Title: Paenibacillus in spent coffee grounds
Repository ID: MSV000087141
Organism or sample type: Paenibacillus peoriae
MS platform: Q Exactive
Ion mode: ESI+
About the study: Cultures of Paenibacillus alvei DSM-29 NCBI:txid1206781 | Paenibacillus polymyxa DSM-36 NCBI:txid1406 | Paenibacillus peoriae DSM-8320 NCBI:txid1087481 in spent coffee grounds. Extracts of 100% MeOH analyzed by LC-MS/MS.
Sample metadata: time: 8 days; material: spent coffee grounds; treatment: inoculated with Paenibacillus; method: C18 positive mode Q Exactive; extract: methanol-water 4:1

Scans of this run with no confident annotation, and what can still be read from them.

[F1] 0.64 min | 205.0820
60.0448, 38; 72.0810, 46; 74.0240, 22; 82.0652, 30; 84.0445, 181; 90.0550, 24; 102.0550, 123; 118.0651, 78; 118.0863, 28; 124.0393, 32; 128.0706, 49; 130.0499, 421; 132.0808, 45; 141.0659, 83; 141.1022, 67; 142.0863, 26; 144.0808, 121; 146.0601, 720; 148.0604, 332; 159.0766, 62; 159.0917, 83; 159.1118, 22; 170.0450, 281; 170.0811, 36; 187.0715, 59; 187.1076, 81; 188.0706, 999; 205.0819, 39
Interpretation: Ion formula C7H13N2O5+; adduct and structure open. Some main peaks are unassigned, so the spectrum may be mixed.

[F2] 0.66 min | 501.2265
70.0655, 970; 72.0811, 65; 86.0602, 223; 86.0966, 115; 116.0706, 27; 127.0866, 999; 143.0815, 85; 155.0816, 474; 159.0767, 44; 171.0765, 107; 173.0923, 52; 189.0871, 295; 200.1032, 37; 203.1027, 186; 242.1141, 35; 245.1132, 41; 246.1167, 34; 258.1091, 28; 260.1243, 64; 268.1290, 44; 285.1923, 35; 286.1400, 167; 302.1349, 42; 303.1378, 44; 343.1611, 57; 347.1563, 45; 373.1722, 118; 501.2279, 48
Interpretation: Small ions: 173.0923 C7H13N2O3+, 171.0765 C7H11N2O3+, 155.0816 C7H11N2O2+, 143.0815 C6H11N2O2+, 127.0866 C6H11N2O+, 86.0966 C5H12N+, 86.0602 C4H8NO+, 72.0811 C4H10N+, 70.0655 C4H8N+. Commonly read as 70.0655 (proline immonium), though other structures fit.

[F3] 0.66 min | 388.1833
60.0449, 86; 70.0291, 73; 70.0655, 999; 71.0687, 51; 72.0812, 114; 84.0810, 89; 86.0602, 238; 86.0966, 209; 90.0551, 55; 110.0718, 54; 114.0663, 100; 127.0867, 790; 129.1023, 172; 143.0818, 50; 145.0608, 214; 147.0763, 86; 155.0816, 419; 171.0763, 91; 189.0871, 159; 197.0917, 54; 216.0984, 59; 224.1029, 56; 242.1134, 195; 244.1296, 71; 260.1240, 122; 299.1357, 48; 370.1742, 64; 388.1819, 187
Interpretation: C15H26N5O7+; most likely C15H25N5O7 as [M+H]+. No structure assigned. Class: Polypeptides. (p = 0.77).
Annotated peaks: 60.0449: C2H6NO+; 70.0291: C3H4NO+; 70.0655: C4H8N+; 72.0812: C4H10N+; 84.0810: C5H10N+; 86.0602: C4H8NO+; 86.0966: C5H12N+; 90.0551: C3H8NO2+; 110.0718: C5H8N3+; 114.0663: C4H8N3O+; 127.0867: C6H11N2O+; 129.1023: C6H13N2O+; 143.0818: C6H11N2O2+; 145.0608: C5H9N2O3+; 147.0763: C5H11N2O3+; 155.0816: C7H11N2O2+; 171.0763: C7H11N2O3+; 189.0871: C7H13N2O4+; 197.0917: C9H13N2O3+; 216.0984: C8H14N3O4+; 224.1029: C10H14N3O3+; 242.1134: C10H16N3O4+; 244.1296: C10H18N3O4+; 260.1240: C10H18N3O5+; 299.1357: C12H19N4O5+ loss of C3H7NO2; 388.1819: precursor

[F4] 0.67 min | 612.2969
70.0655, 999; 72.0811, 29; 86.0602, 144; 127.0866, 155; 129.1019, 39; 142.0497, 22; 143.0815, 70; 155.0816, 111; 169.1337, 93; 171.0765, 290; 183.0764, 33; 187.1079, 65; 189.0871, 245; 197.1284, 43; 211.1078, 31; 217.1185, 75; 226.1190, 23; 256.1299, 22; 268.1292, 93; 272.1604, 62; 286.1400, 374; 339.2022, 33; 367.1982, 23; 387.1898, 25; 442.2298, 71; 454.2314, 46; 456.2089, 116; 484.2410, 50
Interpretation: Ion formula probably C26H42N7O10+. (p = 0.78).
Annotated peaks: 70.0655: C4H8N+; 86.0602: C4H8NO+; 127.0866: C6H11N2O+; 143.0815: C6H11N2O2+; 155.0816: C7H11N2O2+; 169.1337: C9H17N2O+; 171.0765: C7H11N2O3+; 187.1079: C8H15N2O3+; 189.0871: C7H13N2O4+; 197.1284: C10H17N2O2+; 217.1185: C9H17N2O4+; 268.1292: C12H18N3O4+; 272.1604: C12H22N3O4+; 286.1400: C12H20N3O5+; 442.2298: C19H32N5O7+; 456.2089: C19H30N5O8+; 484.2410: C21H34N5O8+

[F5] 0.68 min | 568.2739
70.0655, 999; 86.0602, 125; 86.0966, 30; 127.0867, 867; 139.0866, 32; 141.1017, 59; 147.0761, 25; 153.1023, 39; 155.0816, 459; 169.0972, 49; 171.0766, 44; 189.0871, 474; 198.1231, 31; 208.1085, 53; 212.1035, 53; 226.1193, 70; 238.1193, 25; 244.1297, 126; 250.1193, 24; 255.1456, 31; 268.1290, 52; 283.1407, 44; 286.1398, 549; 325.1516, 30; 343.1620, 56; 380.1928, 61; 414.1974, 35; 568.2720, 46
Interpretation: [M+H]+ of C24H37N7O9; a weak lead is CC(NC(=O)C1CCCN1C(=O)CN)C(=O)NCC(=O)N1CCCC1C(=O)N1CC(O)CC1C(=O)NCC(=O)O or something close to it. Class: Polypeptides. (p = 0.61).
Possible structures for C24H37N7O9 [M+H]+ (probability): CC(NC(=O)C1CCCN1C(=O)CN)C(=O)NCC(=O)N1CCCC1C(=O)N1CC(O)CC1C(=O)NCC(=O)O (0.61); something else (0.39)
Annotated peaks: 70.0655: C4H8N+; 86.0602: C4H8NO+; 127.0867: C6H11N2O+; 141.1017: C7H13N2O+; 155.0816: C7H11N2O2+; 169.0972: C8H13N2O2+; 171.0766: C7H11N2O3+; 189.0871: C7H13N2O4+; 208.1085: C10H14N3O2+; 212.1035: C9H14N3O3+; 226.1193: C10H16N3O3+; 244.1297: C10H18N3O4+; 268.1290: C12H18N3O4+; 283.1407: C12H19N4O4+; 286.1398: C12H20N3O5+; 343.1620: C14H23N4O6+; 568.2720: precursor

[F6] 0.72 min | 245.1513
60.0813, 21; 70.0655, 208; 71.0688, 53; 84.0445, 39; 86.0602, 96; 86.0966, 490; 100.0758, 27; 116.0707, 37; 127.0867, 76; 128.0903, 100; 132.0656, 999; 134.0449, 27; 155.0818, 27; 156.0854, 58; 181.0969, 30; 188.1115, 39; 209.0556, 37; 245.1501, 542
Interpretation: Small ions: 132.0656 C5H10NO3+, 127.0867 C6H11N2O+, 86.0966 C5H12N+, 86.0602 C4H8NO+, 70.0655 C4H8N+. Commonly read as 86.0966 (leucine or isoleucine immonium), 70.0655 (proline immonium), though other structures fit.

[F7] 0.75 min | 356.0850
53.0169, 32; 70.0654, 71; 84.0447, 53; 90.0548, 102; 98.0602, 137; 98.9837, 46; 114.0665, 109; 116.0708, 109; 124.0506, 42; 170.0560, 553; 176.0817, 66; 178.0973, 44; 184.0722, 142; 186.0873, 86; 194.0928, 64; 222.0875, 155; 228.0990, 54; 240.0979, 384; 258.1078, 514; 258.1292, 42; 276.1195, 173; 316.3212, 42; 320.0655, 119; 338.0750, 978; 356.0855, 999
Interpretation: Mass differences fit H2O to 338.0750, HPO3 to 276.1195, H3PO4 to 258.1078. Small ions: 170.0560 C6H8N3O3+, 116.0708 C5H10NO2+, 114.0665 C4H8N3O+, 98.0602 C5H8NO+, 90.0548 C3H8NO2+, 84.0447 C4H6NO+, 70.0654 C4H8N+. Tentative formulas, best first: C10H19N3O9P+ (87% of fragment height); C12H19KN3O7+ (97% of fragment height).

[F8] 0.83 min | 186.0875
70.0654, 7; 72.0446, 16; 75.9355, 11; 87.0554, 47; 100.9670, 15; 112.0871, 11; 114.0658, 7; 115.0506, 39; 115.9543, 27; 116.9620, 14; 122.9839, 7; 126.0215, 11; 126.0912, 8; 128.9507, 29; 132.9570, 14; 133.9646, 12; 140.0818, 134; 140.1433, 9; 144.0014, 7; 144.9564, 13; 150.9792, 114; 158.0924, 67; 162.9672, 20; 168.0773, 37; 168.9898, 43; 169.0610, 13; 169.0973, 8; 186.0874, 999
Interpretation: Ion formula probably C7H12N3O3+. (p = 0.83).
Annotated peaks: 70.0654: C4H8N+; 72.0446: C3H6NO+; 87.0554: C3H7N2O+ loss of C4H5NO2; 112.0871: C5H10N3+ loss of C2H2O3; 114.0658: C4H8N3O+ loss of C3H4O2; 115.0506: C4H7N2O2+ loss of C3H5NO; 140.0818: C6H10N3O+ loss of CH2O2; 158.0924: C6H12N3O2+ loss of CO; 168.0773: C7H10N3O2+ loss of H2O; 169.0610: C7H9N2O3+ loss of NH3; 186.0874: precursor

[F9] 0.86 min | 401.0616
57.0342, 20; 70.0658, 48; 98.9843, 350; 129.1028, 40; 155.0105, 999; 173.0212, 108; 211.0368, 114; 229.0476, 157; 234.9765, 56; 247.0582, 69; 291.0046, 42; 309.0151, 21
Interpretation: Tentatively bis(glycerophospho)glycerol, O=P(O)(OCC(O)CO)OCC(O)COP(=O)(O)OCC(O)CO (C9H22O13P2, [M+H]+). Class: Organic phosphoric acids and derivatives. (p = 0.62).
Possible structures for C9H22O13P2 [M+H]+ (probability): bis(glycerophospho)glycerol, O=P(O)(OCC(O)CO)OCC(O)COP(=O)(O)OCC(O)CO (0.62); O=P(O)(OCC(O)CO)OP(=O)(OCC(O)CO)OCC(O)CO (0.08); something else (0.30)
Annotated peaks: 98.9843: H4O4P+; 155.0105: C3H8O5P+; 173.0212: C3H10O6P+; 211.0368: C6H12O6P+; 229.0476: C6H14O7P+; 234.9765: C3H9O8P2+; 247.0582: C6H16O8P+

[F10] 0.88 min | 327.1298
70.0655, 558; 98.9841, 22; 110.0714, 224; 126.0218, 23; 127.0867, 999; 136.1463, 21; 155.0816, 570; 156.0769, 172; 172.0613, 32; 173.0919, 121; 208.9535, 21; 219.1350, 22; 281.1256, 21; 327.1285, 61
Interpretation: Tentative formulas, best first: C13H19N4O6+ (76% of fragment height). The first would be C13H18N4O6 as [M+H]+. If C13H19N4O6+: peaks explained: 173.0919 C7H13N2O3+, 156.0769 C6H10N3O2+, 155.0816 C7H11N2O2+, 127.0867 C6H11N2O+, 110.0714 C5H8N3+, 70.0655 C4H8N+.

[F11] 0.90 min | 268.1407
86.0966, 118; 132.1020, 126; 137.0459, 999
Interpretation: C11H18N5O3+; most likely C11H17N5O3 as [M+H]+. No structure assigned. Class: Carboxylic acids and derivatives. (p = 0.90).
Annotated peaks: 86.0966: C5H12N+; 132.1020: C6H14NO2+; 137.0459: C5H5N4O+

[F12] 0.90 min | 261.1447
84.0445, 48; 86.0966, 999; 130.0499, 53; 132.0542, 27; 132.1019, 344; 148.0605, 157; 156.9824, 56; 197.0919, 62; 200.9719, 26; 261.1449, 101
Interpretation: Likely Leu-Glu, CC(C)CC(N)C(=O)NC(CCC(=O)O)C(=O)O or a close isomer (C11H20N2O5, [M+H]+). Class: Carboxylic acids and derivatives. (p = 0.85).
Possible structures for C11H20N2O5 [M+H]+ (probability): Leu-Glu, CC(C)CC(N)C(=O)NC(CCC(=O)O)C(=O)O (0.85); something else (0.15)
Annotated peaks: 84.0445: C4H6NO+; 86.0966: C5H12N+; 130.0499: C5H8NO3+; 132.1019: C6H14NO2+; 148.0605: C5H10NO4+; 197.0919: C9H13N2O3+ loss of C2H8O2; 261.1449: precursor

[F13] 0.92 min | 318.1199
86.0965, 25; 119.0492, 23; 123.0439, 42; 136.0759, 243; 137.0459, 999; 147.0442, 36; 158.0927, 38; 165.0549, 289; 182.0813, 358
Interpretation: Tentative formulas, best first: C14H16N5O4+ (100% of fragment height); C14H24NO3S2+ (95% of fragment height). The first would be C14H15N5O4 as [M+H]+. If C14H16N5O4+: fragments: 182.0813 C9H12NO3+, 165.0549 C9H9O3+, 137.0459 C5H5N4O+, 136.0759 C8H10NO+, 123.0439 C7H7O2+.

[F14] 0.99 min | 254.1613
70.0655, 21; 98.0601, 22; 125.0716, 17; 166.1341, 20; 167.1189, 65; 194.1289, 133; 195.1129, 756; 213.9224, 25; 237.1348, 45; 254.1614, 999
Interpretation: [M+H]+ of C11H19N5O2; a weak lead is Verpacamide A, NC(N)=NCCCC1NC(=O)C2CCCN2C1=O or something close to it. Class: Carboxylic acids and derivatives. (p = 0.60).
Possible structures for C11H19N5O2 [M+H]+ (probability): Verpacamide A, NC(N)=NCCCC1NC(=O)C2CCCN2C1=O (0.60); something else (0.40)
Annotated peaks: 167.1189: C9H15N2O+ loss of C2H5N3O; 194.1289: C10H16N3O+ loss of CH4N2O; 195.1129: C10H15N2O2+ loss of CH5N3; 237.1348: C11H17N4O2+ loss of NH3; 254.1614: precursor

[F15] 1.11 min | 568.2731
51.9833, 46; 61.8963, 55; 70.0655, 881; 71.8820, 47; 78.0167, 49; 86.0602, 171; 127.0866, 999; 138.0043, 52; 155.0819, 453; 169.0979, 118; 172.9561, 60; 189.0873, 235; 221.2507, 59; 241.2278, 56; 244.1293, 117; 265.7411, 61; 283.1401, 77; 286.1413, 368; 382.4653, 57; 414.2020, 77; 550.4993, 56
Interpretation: [M+H]+ of C24H37N7O9; a weak lead is CC(NC(=O)C1CCCN1C(=O)CN)C(=O)NCC(=O)N1CCCC1C(=O)N1CC(O)CC1C(=O)NCC(=O)O or something close to it. Class: Polypeptides. (p = 0.60).
Possible structures for C24H37N7O9 [M+H]+ (probability): CC(NC(=O)C1CCCN1C(=O)CN)C(=O)NCC(=O)N1CCCC1C(=O)N1CC(O)CC1C(=O)NCC(=O)O (0.60); something else (0.40)
Annotated peaks: 70.0655: C4H8N+; 86.0602: C4H8NO+; 127.0866: C6H11N2O+; 155.0819: C7H11N2O2+; 169.0979: C8H13N2O2+; 189.0873: C7H13N2O4+; 241.2278: C14H29N2O+; 244.1293: C10H18N3O4+; 283.1401: C12H19N4O4+; 286.1413: C13H16N7O+; 414.2020: C22H28N3O5+

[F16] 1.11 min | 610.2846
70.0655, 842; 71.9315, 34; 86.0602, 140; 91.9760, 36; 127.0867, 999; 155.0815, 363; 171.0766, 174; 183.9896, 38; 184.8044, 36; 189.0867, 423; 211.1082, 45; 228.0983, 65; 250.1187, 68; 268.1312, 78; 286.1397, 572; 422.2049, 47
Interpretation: [M+H]+ of C26H39N7O10; a weak lead is NCC(=O)N1CCCC1C(=O)N1CC(O)CC1C(=O)NCC(=O)N1CCCC1C(=O)N1CC(O)CC1C(=O)NCC(=O)O or something close to it. Class: Carboxylic acids and derivatives. (p = 0.55).
Possible structures for C26H39N7O10 [M+H]+ (probability): NCC(=O)N1CCCC1C(=O)N1CC(O)CC1C(=O)NCC(=O)N1CCCC1C(=O)N1CC(O)CC1C(=O)NCC(=O)O (0.55); something else (0.45)
Annotated peaks: 70.0655: C4H8N+; 86.0602: C4H8NO+; 127.0867: C6H11N2O+; 155.0815: C7H11N2O2+; 171.0766: C7H11N2O3+; 189.0867: C7H13N2O4+; 211.1082: C10H15N2O3+; 228.0983: C9H14N3O4+; 250.1187: C12H16N3O3+; 268.1312: C13H14N7+; 286.1397: C12H20N3O5+

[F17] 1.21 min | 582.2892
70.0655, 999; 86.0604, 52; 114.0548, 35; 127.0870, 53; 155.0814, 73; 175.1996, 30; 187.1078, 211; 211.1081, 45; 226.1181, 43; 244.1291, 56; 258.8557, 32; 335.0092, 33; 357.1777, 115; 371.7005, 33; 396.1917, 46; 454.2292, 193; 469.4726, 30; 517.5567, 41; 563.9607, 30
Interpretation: Ion formula probably C25H40N7O9+. (p = 0.57).
Annotated peaks: 70.0655: C4H8N+; 86.0604: C4H8NO+; 127.0870: C6H11N2O+; 155.0814: C7H11N2O2+; 187.1078: C8H15N2O3+; 211.1081: C10H15N2O3+; 226.1181: C10H16N3O3+; 244.1291: C10H18N3O4+; 357.1777: C15H25N4O6+; 396.1917: C22H26N3O4+; 454.2292: C20H32N5O7+

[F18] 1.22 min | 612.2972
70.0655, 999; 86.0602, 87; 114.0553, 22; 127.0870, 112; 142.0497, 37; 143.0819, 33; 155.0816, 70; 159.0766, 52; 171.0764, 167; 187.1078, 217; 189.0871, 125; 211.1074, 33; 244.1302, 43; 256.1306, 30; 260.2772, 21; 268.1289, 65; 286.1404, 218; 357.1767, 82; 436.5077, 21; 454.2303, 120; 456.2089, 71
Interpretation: C26H42N7O10+; most likely C26H41N7O10 as [M+H]+. No structure assigned. Class: Polypeptides. (p = 0.81).
Annotated peaks: 70.0655: C4H8N+; 86.0602: C4H8NO+; 127.0870: C6H11N2O+; 155.0816: C7H11N2O2+; 159.0766: C6H11N2O3+; 171.0764: C7H11N2O3+; 187.1078: C8H15N2O3+; 189.0871: C7H13N2O4+; 268.1289: C12H18N3O4+; 454.2303: C20H32N5O7+; 456.2089: C19H30N5O8+

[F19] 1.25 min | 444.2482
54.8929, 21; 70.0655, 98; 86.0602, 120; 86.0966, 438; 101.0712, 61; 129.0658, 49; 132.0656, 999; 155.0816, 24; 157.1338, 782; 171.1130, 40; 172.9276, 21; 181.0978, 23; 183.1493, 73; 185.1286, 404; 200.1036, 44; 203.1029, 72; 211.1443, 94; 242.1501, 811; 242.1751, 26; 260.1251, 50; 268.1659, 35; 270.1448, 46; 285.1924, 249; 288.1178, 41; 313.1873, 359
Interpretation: Small ions: 157.1338 C8H17N2O+, 132.0656 C5H10NO3+, 101.0712 C4H9N2O+, 86.0966 C5H12N+, 86.0602 C4H8NO+, 70.0655 C4H8N+. Commonly read as 86.0966 (leucine or isoleucine immonium), though other structures fit.
